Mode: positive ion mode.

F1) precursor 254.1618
195.1134: 999 [C10H15N2O2+ (CH5N3 lost)]
167.1186: 259 [C9H15N2O+ (C2H5N3O lost)]
125.0713: 192 [C6H9N2O+]
196.1165: 94
254.1618: 93 [precursor]
98.0609: 69 [C5H8NO+]
194.1296: 47 [C10H16N3O+ (CH4N2O lost)]
122.0963: 27
154.0740: 27
Identity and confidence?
[M+H]+ of C11H19N5O2; a weak lead is Verpacamide A, NC(N)=NCCCC1NC(=O)C2CCCN2C1=O or something close to it. Class: Carboxylic acids and derivatives. Observed at 22 s.
Possible structures for C11H19N5O2 [M+H]+ (probability): Verpacamide A, NC(N)=NCCCC1NC(=O)C2CCCN2C1=O, p=68%; none of these, p=32%

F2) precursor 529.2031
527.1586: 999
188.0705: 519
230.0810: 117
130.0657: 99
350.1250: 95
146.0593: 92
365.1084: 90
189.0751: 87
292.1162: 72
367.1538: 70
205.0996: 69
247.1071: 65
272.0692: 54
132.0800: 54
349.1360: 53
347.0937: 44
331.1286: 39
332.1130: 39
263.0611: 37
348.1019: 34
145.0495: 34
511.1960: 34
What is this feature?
C23H33N2O12+; most likely C23H32N2O12 as [M+H]+. No structure assigned. Much of the strong signal is not assigned to this ion. Observed at 27 s.

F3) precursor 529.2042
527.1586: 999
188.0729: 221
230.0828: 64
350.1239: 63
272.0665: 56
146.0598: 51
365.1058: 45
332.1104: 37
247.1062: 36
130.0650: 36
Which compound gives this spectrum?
Composition C23H33N2O12+; not identified further. This scan alone may not settle the call. Much of the strong signal is not assigned to this ion. Observed at 32 s.

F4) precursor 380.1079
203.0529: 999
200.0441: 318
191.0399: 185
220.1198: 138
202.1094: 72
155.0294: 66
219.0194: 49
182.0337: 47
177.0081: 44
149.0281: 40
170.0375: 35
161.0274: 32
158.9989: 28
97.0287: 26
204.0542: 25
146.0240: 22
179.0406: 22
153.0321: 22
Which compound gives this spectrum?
Losses from the precursor: C6H12O6 to 200.0441. No formula scored well. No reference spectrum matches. Observed at 33 s.

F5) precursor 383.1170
203.0537: 999 [C6H12NaO6+]
188.0705: 506
146.0604: 218
205.1003: 88
205.0475: 59
189.0776: 40
144.0822: 37
200.0455: 29
Identity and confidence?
Ion formula probably C12H24NaO12+. This ion alone may not settle the call. Observed at 55 s.

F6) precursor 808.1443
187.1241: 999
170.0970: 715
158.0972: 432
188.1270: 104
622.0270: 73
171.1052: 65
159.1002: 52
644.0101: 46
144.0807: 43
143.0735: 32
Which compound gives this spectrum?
By mass alone: 170.0970 C12H12N+, 158.0972 C11H12N+. No formula scored well. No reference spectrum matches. Observed at 178 s.

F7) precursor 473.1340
156.0772: 999 [C6H10N3O2+]
311.0816: 872 [C12H15N4O4S+]
473.1336: 822 [precursor]
353.0910: 483
286.0928: 356 [C12H16NO7+]
108.0450: 320 [C6H6NO+]
156.0131: 250
318.0648: 238 [C12H16NO7S+]
218.0238: 226
153.0444: 157
216.1238: 142 [C10H18NO4+]
312.0858: 125
287.0964: 124
124.0402: 123 [C6H6NO2+]
383.1041: 109 [C15H19N4O6S+ (C3H6O3 lost)]
157.0786: 102
252.0860: 102 [C16H14NS+]
354.0942: 86
437.1108: 80
270.0970: 80
122.0604: 75 [C7H8NO+]
91.0391: 71 [C3H7O3+]
Identity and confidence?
C18H25N4O9S+; most likely C18H24N4O9S as [M+H]+. No structure assigned. Class: Benzene and substituted derivatives. This scan alone may not settle the call. Observed at 213 s.
Possible structures for C18H24N4O9S [M+H]+ (probability): COc1cc(NS(=O)(=O)c2ccc(NC3OC(CO)C(O)C(O)C3O)cc2)nc(OC)n1 (in silico), p=14%; none of these, p=86%

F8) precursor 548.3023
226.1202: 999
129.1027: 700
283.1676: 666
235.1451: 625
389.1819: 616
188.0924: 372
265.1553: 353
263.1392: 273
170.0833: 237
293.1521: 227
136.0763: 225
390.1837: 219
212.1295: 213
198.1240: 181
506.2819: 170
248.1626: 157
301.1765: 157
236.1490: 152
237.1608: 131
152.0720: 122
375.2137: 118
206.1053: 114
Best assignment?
By mass alone: 152.0720 C8H10NO2+, 136.0763 C8H10NO+. No formula scored well. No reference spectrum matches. Observed at 215 s.

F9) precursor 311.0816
156.0773: 999 [C6H10N3O2+ from *Nc1cc(OC)nc(OC)n1]
156.0121: 358 [C6H6NO2S+ from *S(=O)(=O)c1ccc(N)cc1]
108.0452: 355 [C6H6NO+]
311.0814: 203 [precursor]
154.0613: 120 [C6H8N3O2+ from *Nc1cc(OC)nc(OC)n1]
245.1038: 116 [C12H13N4O2+ (H2O2S lost)]
155.0685: 84
218.0237: 80 [C6H8N3O4S+ from *S(=O)(=O)Nc1cc(OC)nc(OC)n1]
173.0592: 77
92.0501: 69 [C6H6N+ from *c1ccc(N)cc1]
157.0791: 69
141.0534: 52
230.0809: 52
127.0512: 42 [C5H7N2O2+]
157.0499: 34
157.0159: 27
109.0480: 24
110.0600: 20
What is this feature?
[M+H]+ of C12H14N4O4S, probably Sulfadimethoxine, COc1cc(NS(=O)(=O)c2ccc(N)cc2)nc(OC)n1. Class: Benzene and substituted derivatives. Observed at 259 s.
Possible structures for C12H14N4O4S [M+H]+ (probability): Sulfadimethoxine, COc1cc(NS(=O)(=O)c2ccc(N)cc2)nc(OC)n1, p=79%; sulphamoprine, COc1cc(OC)nc(NS(=O)(=O)c2ccc(N)cc2)n1, p=9%; Sulfadoxine, COc1ncnc(NS(=O)(=O)c2ccc(N)cc2)c1OC, p=5%; none of these, p=7%

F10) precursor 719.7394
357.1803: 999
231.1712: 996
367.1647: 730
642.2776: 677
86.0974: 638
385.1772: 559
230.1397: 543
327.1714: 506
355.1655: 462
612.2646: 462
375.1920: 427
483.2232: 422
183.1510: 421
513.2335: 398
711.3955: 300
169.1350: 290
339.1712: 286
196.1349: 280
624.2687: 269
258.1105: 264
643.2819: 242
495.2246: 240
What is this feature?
By mass alone: 169.1350 C9H17N2O+, 86.0974 C5H12N+. No formula scored well. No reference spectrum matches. Observed at 295 s.

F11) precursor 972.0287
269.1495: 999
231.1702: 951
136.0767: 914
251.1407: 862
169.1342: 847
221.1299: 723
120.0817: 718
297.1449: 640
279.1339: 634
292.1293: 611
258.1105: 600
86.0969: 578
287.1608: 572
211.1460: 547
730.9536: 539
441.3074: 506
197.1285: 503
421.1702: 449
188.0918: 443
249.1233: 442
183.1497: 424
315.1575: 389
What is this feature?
By mass alone: 136.0767 C8H10NO+, 120.0817 C8H10N+, 86.0969 C5H12N+. No formula scored well. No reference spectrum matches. Observed at 318 s.

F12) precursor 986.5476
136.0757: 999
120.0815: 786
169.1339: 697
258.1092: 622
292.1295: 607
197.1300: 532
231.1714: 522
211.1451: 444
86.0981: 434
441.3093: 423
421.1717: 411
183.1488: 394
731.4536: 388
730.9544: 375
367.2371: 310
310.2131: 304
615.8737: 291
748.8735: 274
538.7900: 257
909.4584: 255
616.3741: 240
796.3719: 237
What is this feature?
By mass alone: 120.0815 C8H10N+. No formula scored well. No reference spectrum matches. Observed at 324 s.

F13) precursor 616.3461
313.2766: 999 [C19H37O3+]
188.0922: 454 [C8H14NO4+]
540.0043: 421
532.3021: 261
477.9919: 191
314.2783: 190
533.3016: 172
140.0731: 162
514.2885: 138
393.9760: 131
331.9524: 110
580.3220: 101
558.0116: 97
415.9775: 89
455.9861: 85
170.0801: 82
411.9879: 74
475.9897: 72
Which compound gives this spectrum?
C27H55NO12P+; most likely C27H54NO12P as [M+H]+. No structure assigned. Class: Glycerophospholipids. This scan alone may not settle the call. Observed at 409 s.
Possible structures for C27H54NO12P [M+H]+ (probability): CCCCCCCCCCCCCCCC(=O)OCC(O)COP(=O)(O)OCCNCC1(O)OCC(O)C(O)C1O, p=18%; CCCCCCCCCCCCCCCC(=O)OC(CO)COP(=O)(O)OCCNCC1(O)OCC(O)C(O)C1O, p=8%; none of these, p=74%

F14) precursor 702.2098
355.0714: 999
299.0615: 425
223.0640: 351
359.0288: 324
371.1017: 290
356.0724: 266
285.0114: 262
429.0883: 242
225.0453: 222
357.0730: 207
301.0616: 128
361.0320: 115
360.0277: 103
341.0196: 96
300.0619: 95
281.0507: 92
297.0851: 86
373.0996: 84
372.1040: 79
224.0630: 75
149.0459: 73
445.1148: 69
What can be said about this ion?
Reads as siloxane background ion. Observed at 599 s.

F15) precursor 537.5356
282.2801: 999 [C18H36NO+]
299.3066: 263 [C18H39N2O+]
283.2835: 179
281.2960: 175 [C18H37N2+]
300.3099: 48
537.5337: 32 [precursor]
284.2873: 31
Which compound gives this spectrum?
[M+H]+ of C34H68N2O2; a weak lead is N-[2-(hexadecanoylamino)ethyl]hexadecanamide, CCCCCCCCCCCCCCCC(=O)NCCNC(=O)CCCCCCCCCCCCCCC or something close to it. Class: Fatty Acyls. Observed at 718 s.
Possible structures for C34H68N2O2 [M+H]+ (probability): N-[2-(hexadecanoylamino)ethyl]hexadecanamide, CCCCCCCCCCCCCCCC(=O)NCCNC(=O)CCCCCCCCCCCCCCC, p=68%; none of these, p=32%

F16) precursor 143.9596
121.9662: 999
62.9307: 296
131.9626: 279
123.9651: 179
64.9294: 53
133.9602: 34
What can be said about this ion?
Reads as inorganic or metal-containing ion. Observed at 747 s.

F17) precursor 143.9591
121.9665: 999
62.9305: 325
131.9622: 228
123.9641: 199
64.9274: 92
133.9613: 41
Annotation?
Reads as inorganic or metal-containing ion. Observed at 759 s.

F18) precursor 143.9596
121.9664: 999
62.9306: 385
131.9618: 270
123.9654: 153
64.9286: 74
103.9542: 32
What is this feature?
Reads as inorganic or metal-containing ion. Observed at 775 s.

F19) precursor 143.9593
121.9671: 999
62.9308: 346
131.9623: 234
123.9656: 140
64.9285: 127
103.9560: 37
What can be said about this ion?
Reads as inorganic or metal-containing ion. Observed at 781 s.

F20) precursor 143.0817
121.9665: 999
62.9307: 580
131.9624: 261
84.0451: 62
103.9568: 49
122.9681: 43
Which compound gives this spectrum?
Ion formula probably C6H11N2O2+. Much of the strong signal is not assigned to this ion. Observed at 784 s.

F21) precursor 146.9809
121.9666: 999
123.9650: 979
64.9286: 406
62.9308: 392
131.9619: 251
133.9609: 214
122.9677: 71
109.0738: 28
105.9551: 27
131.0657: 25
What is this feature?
Reads as inorganic or metal-containing ion. Observed at 786 s.

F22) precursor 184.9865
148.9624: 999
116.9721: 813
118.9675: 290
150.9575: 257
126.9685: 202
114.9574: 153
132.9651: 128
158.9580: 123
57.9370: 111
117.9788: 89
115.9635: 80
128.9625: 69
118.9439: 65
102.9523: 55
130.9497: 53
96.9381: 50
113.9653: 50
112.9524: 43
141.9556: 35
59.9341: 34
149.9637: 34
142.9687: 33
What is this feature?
Reads as inorganic or metal-containing ion. Observed at 793 s.

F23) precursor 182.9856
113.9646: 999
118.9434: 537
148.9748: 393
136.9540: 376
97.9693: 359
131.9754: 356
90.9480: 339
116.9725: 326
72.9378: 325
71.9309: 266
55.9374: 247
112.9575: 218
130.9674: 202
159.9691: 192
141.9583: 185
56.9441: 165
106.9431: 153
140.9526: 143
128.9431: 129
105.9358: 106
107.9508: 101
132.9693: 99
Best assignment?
Reads as inorganic or metal-containing ion. Observed at 801 s.

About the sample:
Source given for the study: food metagenome
Acquired on: maXis
Method: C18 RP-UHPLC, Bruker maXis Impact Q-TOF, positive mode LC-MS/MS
Material: food and beverage
Extract: ethanol
Project: Global Foodomics dataset 3500
